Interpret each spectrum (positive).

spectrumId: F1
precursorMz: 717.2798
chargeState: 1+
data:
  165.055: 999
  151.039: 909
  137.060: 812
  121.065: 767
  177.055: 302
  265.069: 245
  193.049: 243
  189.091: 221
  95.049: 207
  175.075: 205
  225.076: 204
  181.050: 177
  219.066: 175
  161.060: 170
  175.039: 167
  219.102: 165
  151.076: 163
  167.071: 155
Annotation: Unknown. RT = 185 s

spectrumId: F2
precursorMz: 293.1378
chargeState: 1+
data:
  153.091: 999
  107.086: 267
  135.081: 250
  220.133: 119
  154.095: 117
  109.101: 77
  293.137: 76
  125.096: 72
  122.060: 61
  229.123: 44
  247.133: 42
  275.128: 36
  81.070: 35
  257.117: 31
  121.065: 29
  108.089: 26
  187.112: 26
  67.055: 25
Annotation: C16H21O5+; most likely C16H20O5 as [M+H]+. No structure assigned. Confidence 0.87. RT = 185 s

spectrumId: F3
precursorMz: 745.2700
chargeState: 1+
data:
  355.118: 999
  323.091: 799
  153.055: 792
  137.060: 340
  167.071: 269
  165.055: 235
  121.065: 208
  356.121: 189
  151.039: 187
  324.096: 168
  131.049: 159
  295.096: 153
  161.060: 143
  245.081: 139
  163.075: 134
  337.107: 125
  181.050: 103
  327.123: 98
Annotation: C37H45O16+; most likely C37H44O16 as [M+H]+. No structure assigned. Confidence 0.85. RT = 186 s

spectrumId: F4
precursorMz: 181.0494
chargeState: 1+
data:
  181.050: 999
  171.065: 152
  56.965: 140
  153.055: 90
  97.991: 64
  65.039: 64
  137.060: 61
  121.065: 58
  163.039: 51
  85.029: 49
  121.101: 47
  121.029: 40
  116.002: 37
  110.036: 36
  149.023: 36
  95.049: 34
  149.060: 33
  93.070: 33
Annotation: Mass differences fit H2O to 163.039, CO to 153.055, CO2 to 137.060, C2H4O2 to 121.029. Composition C9H9O4+; not identified further. May be an in-source fragment. Confidence 0.99. RT = 187 s

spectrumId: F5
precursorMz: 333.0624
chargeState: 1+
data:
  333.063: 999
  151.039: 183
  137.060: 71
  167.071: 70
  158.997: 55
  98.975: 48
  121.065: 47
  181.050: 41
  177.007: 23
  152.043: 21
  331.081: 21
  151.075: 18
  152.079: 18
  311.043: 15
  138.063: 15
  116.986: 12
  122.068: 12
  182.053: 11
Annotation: [M+Na]+ of C12H14N4O4S, probably Sulfadimethoxine, COc1cc(NS(=O)(=O)c2ccc(N)cc2)nc(OC)n1. Class: Benzene and substituted derivatives. This ion alone may not settle the call. Confidence 0.74. RT = 187 s

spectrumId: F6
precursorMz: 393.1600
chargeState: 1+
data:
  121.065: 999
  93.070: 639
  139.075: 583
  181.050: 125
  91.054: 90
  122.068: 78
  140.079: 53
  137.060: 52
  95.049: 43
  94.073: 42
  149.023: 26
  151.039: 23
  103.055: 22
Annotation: Small ions: 93.070 C7H9+, 91.054 C7H7+. RT = 188 s

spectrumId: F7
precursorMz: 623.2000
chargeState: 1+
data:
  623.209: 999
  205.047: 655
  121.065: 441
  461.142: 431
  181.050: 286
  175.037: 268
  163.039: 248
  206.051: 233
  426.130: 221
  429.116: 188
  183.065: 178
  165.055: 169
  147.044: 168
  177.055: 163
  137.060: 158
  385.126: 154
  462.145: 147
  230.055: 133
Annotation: Unknown. RT = 188 s

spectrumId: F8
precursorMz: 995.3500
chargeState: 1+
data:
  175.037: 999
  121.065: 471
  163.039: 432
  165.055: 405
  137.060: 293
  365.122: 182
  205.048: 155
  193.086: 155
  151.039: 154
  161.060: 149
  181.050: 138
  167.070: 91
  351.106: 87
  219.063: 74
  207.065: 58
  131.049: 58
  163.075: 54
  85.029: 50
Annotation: Small ions: 121.065 C8H9O+, 85.029 C4H5O2+. RT = 188 s

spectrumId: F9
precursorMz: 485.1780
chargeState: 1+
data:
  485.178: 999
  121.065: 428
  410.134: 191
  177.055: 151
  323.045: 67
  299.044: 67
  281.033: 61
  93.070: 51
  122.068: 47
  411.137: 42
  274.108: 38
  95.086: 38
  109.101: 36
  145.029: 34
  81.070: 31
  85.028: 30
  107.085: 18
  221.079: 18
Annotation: C24H30NaO9+; most likely C24H30O9 as [M+Na]+. No structure assigned. Confidence 0.81. RT = 190 s

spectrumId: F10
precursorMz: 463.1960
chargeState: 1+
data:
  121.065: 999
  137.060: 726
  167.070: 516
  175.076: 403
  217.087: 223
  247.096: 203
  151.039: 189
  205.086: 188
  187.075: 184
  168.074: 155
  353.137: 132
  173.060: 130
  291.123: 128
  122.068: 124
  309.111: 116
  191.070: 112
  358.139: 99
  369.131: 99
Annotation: C24H31O9+; most likely C24H30O9 as [M+H]+. No structure assigned. Confidence 0.86. RT = 190 s

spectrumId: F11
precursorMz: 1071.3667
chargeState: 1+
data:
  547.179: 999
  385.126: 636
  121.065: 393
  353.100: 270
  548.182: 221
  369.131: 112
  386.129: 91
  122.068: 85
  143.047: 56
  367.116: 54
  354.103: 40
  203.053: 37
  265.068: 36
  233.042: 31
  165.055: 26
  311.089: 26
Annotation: C50H64NaO24+; most likely C25H32O12 as [2M+Na]+. No structure assigned. Class: Prenol lipids. This ion alone may not settle the call. Confidence 0.91. RT = 191 s

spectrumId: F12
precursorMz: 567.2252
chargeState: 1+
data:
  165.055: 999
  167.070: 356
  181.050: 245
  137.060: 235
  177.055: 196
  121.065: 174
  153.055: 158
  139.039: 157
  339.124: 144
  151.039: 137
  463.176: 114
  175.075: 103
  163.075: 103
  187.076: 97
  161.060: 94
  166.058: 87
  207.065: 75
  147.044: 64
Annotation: Ion formula probably C31H35O10+. This scan alone may not settle the call. Confidence 0.60. RT = 193 s

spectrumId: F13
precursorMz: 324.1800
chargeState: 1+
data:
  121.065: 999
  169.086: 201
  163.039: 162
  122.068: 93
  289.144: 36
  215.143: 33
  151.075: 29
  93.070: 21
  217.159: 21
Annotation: Ion formula probably C17H26NO5+. Confidence 0.84. RT = 193 s

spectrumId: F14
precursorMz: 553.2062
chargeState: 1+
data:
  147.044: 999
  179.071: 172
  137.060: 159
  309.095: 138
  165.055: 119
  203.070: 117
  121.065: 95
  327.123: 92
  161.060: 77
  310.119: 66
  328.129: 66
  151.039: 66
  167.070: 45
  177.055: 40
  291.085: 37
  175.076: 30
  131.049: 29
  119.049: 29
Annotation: Ion formula probably C30H33O10+. Confidence 0.78. RT = 194 s

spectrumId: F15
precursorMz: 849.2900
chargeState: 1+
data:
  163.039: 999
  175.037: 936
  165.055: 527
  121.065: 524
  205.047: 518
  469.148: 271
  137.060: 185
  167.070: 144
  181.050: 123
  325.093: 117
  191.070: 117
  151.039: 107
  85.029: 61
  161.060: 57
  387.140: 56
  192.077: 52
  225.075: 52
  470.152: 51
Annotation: C42H50NaO17+; most likely C42H50O17 as [M+Na]+. No structure assigned. This scan alone may not settle the call. Confidence 0.80. RT = 194 s

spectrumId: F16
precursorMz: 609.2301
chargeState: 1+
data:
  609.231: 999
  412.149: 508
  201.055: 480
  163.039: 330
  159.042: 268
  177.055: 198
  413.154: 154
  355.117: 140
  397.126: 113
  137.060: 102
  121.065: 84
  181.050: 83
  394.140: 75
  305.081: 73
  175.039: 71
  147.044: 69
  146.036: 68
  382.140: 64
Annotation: [M+Na]+ of C31H38O11; a weak lead is COc1cc(C(O)C(CO)Oc2c(OC)cc(C3Oc4c(OC)cc(CCCO)cc4C3CO)cc2OC)ccc1O or something close to it. Confidence 0.50. RT = 194 s.
Candidates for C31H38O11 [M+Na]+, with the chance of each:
- COc1cc(C(O)C(CO)Oc2c(OC)cc(C3Oc4c(OC)cc(CCCO)cc4C3CO)cc2OC)ccc1O, p=13%
- COc1cc(CC2COC(c3cc(OC)c(OC(CO)C(O)c4ccc(O)c(OC)c4)c(OC)c3)C2CO)ccc1O, p=6%
- none of these, p=81%

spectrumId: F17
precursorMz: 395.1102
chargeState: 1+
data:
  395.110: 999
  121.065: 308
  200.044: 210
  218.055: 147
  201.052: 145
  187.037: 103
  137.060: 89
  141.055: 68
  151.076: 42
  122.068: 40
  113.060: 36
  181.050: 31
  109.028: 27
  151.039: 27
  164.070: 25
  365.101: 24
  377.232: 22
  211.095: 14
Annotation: C20H20NaO7+; most likely C20H20O7 as [M+Na]+. No structure assigned. This ion alone may not settle the call. Confidence 0.84. RT = 195 s

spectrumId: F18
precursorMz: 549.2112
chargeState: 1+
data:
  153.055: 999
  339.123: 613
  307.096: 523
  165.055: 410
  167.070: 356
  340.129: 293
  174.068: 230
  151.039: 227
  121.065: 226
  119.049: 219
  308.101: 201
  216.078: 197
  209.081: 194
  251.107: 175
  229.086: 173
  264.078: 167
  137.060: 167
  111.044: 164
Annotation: Ion formula probably C31H33O9+. Confidence 0.74. RT = 195 s

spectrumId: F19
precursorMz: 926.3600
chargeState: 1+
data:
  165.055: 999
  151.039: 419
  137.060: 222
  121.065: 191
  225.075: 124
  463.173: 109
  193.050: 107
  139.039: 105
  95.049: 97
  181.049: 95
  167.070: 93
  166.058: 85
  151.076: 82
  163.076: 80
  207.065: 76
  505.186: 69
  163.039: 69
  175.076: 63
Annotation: C43H60NO21+; most likely C43H56O21 as [M+NH4]+. No structure assigned. Confidence 0.84. RT = 195 s.
Candidates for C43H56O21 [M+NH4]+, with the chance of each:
- CC=C1C(OC2OC(CO)C(O)C(O)C2O)OC=C(C(=O)OC)C1CC(=O)OCC1OC(Oc2ccc(C3Oc4c(OC)cc(CCCO)cc4C3CO)cc2OC)C(O)C(O)C1O, p=13%
- CC=C1C(OC2OC(CO)C(O)C(O)C2O)OC=C(C(=O)OC)C1CC(=O)OCCCc1cc(OC)c2c(c1)C(CO)C(c1ccc(OC3OC(CO)C(O)C(O)C3O)c(OC)c1)O2, p=5%
- none of these, p=82%

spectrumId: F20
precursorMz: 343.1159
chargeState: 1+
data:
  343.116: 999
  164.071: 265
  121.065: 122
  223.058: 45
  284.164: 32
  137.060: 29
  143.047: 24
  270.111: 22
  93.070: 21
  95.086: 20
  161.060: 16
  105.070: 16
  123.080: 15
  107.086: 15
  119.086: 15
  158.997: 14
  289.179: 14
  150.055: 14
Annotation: Small ions: 105.070 C8H9+, 95.086 C7H11+, 93.070 C7H9+. RT = 196 s

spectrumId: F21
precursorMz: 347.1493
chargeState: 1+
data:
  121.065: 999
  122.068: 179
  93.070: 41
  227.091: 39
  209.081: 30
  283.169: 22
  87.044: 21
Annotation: C19H23O6+; most likely C19H22O6 as [M+H]+. No structure assigned. Confidence 0.82. RT = 196 s.
Candidates, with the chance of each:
- CC=C1C(O)OC=C(C(O)OC)C1CC(=O)OCCc1ccc(O)cc1 as [M+H-H2O]+, p=7%
- CC=C1COC=C(C(=O)OC)C1CC(=O)OCCc1ccc(O)cc1 as [M+H]+ (in silico), p=5%
- none of these, p=88%

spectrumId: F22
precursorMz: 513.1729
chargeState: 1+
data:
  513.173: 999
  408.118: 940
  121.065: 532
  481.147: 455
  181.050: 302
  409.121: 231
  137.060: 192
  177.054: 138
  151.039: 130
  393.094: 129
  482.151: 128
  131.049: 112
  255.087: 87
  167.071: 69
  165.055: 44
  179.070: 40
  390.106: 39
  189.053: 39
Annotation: Mass differences fit CH4O to 481.147. Tentative formulas, best first: C22H29N2O12+ (score 0.15, explains 97%). RT = 197 s

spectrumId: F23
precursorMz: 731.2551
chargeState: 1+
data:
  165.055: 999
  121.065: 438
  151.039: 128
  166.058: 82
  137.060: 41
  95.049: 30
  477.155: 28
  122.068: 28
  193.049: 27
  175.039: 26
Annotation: Ion formula probably C36H43O16+. Confidence 0.69. RT = 197 s

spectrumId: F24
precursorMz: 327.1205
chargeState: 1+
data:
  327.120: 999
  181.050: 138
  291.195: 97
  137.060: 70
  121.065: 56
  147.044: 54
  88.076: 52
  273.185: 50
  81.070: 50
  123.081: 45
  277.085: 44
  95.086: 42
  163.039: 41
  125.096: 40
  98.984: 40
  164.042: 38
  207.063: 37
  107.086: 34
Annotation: Ion formula probably C17H20NaO5+. Confidence 0.86. RT = 198 s.
Candidates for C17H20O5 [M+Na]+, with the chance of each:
- Oleocanthal, CC=C(C=O)C(CC=O)CC(=O)OCCc1ccc(O)cc1, p=11%
- none of these, p=89%

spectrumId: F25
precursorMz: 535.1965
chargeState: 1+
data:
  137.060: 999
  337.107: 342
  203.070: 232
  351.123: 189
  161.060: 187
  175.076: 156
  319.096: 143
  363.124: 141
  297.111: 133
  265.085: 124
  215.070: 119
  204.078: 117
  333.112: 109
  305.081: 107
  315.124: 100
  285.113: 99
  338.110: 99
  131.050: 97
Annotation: C30H31O9+; most likely C30H30O9 as [M+H]+. No structure assigned. Confidence 0.83. RT = 198 s.
Candidates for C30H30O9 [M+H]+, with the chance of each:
- COc1cc(C2Oc3c(OC)cc(C4Oc5c(OC)cc(C=CC=O)cc5C4CO)cc3C2CO)ccc1O, p=43%
- none of these, p=57%

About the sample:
Acquired on: Q Exactive
Study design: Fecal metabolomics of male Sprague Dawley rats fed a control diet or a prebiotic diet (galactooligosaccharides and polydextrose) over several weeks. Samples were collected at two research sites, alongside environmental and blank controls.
This injection: material: bedding; run type: medium control
Data set: ONR RatStudy
Repository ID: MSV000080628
